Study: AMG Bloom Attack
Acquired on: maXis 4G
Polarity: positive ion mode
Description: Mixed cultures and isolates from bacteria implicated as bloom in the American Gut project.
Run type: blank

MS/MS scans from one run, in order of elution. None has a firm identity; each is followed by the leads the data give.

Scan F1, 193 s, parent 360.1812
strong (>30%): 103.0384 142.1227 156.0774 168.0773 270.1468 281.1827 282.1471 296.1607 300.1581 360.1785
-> Tentative composition C20H26NO5+. A better scan would help confirm this.

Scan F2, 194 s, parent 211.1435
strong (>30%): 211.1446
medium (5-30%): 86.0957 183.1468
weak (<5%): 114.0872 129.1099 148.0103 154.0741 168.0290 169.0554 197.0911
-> Tentative composition C11H19N2O2+.

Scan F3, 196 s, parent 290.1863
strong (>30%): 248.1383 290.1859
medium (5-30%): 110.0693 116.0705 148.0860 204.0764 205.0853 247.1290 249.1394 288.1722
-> Tentative composition C16H24N3O2+. A better scan would help confirm this.

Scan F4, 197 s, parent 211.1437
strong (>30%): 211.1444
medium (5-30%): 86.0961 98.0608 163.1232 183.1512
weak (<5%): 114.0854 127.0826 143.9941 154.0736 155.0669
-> Tentative composition C11H19N2O2+.

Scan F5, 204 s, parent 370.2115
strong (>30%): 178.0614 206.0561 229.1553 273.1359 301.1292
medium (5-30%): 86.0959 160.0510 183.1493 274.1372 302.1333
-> Tentative composition C21H28N3O3+. Another ion of the same compound would help confirm this.

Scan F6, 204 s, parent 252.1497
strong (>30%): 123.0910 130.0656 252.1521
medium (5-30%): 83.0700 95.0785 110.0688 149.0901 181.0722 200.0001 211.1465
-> Candidate ion formulas, none certain: C16H18N3+ (score 0.42, explains 42%). Small ions: 130.0656 C9H8N+.

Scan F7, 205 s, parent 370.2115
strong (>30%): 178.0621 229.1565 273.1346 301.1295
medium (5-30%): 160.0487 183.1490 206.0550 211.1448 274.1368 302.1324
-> Tentative composition C21H28N3O3+. Another ion of the same compound would help confirm this.

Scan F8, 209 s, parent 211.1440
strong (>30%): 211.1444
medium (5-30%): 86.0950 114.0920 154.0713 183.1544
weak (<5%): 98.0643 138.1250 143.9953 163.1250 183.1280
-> [M+H]+ of C11H18N2O2; a weak lead is Cyclo(proline-leucine), CC(C)CC1NC(=O)C2CCCN2C1=O or something close to it.
